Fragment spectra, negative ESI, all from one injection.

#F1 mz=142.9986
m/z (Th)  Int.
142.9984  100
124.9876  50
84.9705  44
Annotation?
Composition C5H3O5-; not identified further. A better scan would help confirm this. Estimated probability 0.96. The spectrum may be mixed. RT = 7.2 min Collision energy 40.
Structure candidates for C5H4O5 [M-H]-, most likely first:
- 2,4-dihydroxyfuran-3-carboxylic acid, O=C(O)c1c(O)coc1O, p=7%
- 2,3,4,5-tetrahydroxycyclopenta-2,4-dien-1-one, O=C1C(O)=C(O)C(O)=C1O, p=3%
- something else, p=90%

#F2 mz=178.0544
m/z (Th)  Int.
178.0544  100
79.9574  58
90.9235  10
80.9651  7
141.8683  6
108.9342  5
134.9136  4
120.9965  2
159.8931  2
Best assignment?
No formula scored well. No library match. RT = 7.2 min Collision energy 40.

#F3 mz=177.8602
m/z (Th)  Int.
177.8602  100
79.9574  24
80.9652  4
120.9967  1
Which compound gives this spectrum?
Reads as inorganic or metal-containing ion. Estimated probability 0.65. RT = 7.4 min Collision energy 40.

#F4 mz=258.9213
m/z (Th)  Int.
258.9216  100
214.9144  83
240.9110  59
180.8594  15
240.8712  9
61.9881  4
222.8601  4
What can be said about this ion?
Reads as inorganic or metal-containing ion. Estimated probability 0.80. RT = 7.3 min Collision energy 40.

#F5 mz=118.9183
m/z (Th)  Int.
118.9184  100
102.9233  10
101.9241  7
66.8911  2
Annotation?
Reads as inorganic or metal-containing ion. A better scan would help confirm this. Estimated probability 0.78. The spectrum may be mixed. RT = 7.3 min Collision energy 40.

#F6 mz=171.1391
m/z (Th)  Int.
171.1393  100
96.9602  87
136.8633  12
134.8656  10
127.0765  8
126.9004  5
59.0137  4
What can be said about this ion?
Ion C10H19O2-, likely [M-H]- of C10H20O2; structure open. The spectrum may be mixed. RT = 7.3 min Collision energy 40.

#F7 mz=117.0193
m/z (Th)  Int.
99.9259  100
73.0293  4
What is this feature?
Composition C4H5O4-; not identified further. The spectrum may be mixed. RT = 7.4 min Collision energy 40.

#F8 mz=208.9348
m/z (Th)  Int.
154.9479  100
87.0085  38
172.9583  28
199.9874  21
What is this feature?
Reads as inorganic or metal-containing ion. Estimated probability 0.65. RT = 7.3 min Collision energy 40.

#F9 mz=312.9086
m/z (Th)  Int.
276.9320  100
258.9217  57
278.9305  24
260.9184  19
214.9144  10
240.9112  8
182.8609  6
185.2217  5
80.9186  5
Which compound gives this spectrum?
Likely silver adduct ion: AgC8H4N3O2S-. Estimated probability 0.55. RT = 7.4 min Collision energy 40.

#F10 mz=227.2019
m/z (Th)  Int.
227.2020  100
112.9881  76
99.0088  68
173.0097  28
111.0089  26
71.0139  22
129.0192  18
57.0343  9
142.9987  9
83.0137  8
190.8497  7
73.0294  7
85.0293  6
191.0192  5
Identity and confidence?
Ion C14H27O2-, likely [M-H]- of C14H28O2; structure open. Some main peaks are unassigned, so the spectrum may be mixed. The spectrum may be mixed. RT = 7.4 min Collision energy 40.

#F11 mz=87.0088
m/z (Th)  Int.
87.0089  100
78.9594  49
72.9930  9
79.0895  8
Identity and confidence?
Ion formula probably C3H3O3-. RT = 7.3 min Collision energy 40.

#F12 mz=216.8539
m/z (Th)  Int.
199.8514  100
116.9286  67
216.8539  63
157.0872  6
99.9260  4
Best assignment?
Reads as inorganic or metal-containing ion. Estimated probability 0.80. RT = 7.4 min Collision energy 40.

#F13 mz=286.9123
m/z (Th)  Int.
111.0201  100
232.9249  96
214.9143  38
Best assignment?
Reads as inorganic or metal-containing ion. Estimated probability 0.65. RT = 7.4 min Collision energy 40.

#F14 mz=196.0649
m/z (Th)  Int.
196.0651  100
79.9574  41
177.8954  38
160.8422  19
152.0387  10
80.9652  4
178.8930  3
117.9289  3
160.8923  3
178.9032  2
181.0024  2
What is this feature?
Likely 3-[2-hydroxyethyl(methyl)amino]propane-1-sulfonic acid, CN(CCO)CCCS(=O)(=O)O (C6H15NO4S, [M-H]-). The spectrum may be mixed. RT = 7.3 min Collision energy 40.

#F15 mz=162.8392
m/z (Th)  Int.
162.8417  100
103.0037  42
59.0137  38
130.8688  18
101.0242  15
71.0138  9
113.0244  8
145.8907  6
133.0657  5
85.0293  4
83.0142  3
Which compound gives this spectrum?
No formula scored well. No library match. The spectrum may be mixed. RT = 7.4 min Collision energy 40.

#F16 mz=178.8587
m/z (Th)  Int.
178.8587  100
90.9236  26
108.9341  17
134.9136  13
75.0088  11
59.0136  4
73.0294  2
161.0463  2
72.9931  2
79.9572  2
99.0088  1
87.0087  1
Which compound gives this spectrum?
No formula scored well. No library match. The spectrum may be mixed. RT = 7.3 min Collision energy 40.

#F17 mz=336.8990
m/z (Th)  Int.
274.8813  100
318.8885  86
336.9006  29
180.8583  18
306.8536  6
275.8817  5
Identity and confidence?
Reads as inorganic or metal-containing ion. A better scan would help confirm this. Estimated probability 0.78. RT = 7.3 min Collision energy 40.

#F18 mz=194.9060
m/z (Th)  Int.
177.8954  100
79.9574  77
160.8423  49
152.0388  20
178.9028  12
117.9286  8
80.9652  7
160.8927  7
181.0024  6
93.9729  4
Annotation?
Reads as inorganic or metal-containing ion. Estimated probability 0.80. RT = 7.2 min Collision energy 40.

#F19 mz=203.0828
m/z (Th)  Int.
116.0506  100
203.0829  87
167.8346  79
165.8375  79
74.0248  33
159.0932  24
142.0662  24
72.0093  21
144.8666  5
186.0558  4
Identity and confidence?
Likely Tryptophan, NC(Cc1c[nH]c2ccccc12)C(=O)O (C11H12N2O2, [M-H]-). Likely class: Indoles and derivatives. Estimated probability 0.79. RT = 7.4 min Collision energy 40.
Structure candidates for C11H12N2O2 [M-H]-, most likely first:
- Tryptophan, NC(Cc1c[nH]c2ccccc12)C(=O)O, p=79%
- something else, p=21%
Peak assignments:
- 203.0829: C11H11N2O2- precursor
- 186.0558: C11H8NO2- (loss of NH3)
- 159.0932: C10H11N2- (loss of CO2)
- 142.0662: C10H8N- (loss of CH3NO2)
- 116.0506: C8H6N- (*c1c[nH]c2ccccc12)
- 74.0248: C2H4NO2- glycinate
- 72.0093: C2H2NO2- (loss of C9H9N)

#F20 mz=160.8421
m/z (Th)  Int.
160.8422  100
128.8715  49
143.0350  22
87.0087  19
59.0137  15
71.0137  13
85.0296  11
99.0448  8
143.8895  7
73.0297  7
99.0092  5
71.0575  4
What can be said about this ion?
No formula scored well. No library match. RT = 7.4 min Collision energy 40.

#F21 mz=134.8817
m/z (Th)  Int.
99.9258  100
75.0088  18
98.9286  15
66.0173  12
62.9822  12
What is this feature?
Reads as inorganic or metal-containing ion. Estimated probability 0.65. The spectrum may be mixed. RT = 7.3 min Collision energy 40.

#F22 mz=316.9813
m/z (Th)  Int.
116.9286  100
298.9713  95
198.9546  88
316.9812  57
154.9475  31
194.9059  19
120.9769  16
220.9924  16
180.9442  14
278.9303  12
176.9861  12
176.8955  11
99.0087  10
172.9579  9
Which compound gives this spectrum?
Reads as inorganic or metal-containing ion. Estimated probability 0.80. RT = 7.2 min Collision energy 40.

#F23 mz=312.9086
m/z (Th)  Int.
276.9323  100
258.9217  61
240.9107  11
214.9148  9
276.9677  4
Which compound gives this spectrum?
Likely silver adduct ion: AgC8H4N3O2S-. Estimated probability 0.55. RT = 7.3 min Collision energy 40.

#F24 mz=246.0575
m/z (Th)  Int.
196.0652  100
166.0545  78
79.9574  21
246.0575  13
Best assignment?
Candidate ion formulas, none certain: C7H17ClNO4S- (score 0.23, explains 92%); C6H17NO5PS- (score 0.10, explains 92%). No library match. RT = 7.3 min Collision energy 40.

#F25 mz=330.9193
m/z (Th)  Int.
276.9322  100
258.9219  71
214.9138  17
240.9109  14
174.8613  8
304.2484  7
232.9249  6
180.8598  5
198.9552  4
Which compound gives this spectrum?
Reads as inorganic or metal-containing ion. Estimated probability 0.80. RT = 7.3 min Collision energy 40.

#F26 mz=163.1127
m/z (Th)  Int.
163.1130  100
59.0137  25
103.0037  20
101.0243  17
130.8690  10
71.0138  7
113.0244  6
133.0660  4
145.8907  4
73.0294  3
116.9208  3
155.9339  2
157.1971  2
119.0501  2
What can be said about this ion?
Ion C11H15O-, likely [M-H]- of C11H16O; structure open. The spectrum may be mixed. RT = 7.3 min Collision energy 40.

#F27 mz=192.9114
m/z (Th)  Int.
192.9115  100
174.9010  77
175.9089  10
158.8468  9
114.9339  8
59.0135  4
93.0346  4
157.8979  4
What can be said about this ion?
Reads as inorganic or metal-containing ion. Estimated probability 0.80. RT = 7.3 min Collision energy 40.

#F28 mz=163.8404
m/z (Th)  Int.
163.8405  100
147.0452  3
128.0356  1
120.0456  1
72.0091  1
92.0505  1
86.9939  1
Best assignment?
No formula scored well. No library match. RT = 7.3 min Collision energy 40.

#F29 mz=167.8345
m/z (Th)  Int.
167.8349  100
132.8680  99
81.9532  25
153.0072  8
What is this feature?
Reads as inorganic or metal-containing ion. Estimated probability 0.80. The spectrum may be mixed. RT = 7.2 min Collision energy 40.

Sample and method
Acquired on: Thermo Q Exactive HF-X Orbitrap
Method: negative ion data-dependent MS/MS
Run type: pooled QC
Sample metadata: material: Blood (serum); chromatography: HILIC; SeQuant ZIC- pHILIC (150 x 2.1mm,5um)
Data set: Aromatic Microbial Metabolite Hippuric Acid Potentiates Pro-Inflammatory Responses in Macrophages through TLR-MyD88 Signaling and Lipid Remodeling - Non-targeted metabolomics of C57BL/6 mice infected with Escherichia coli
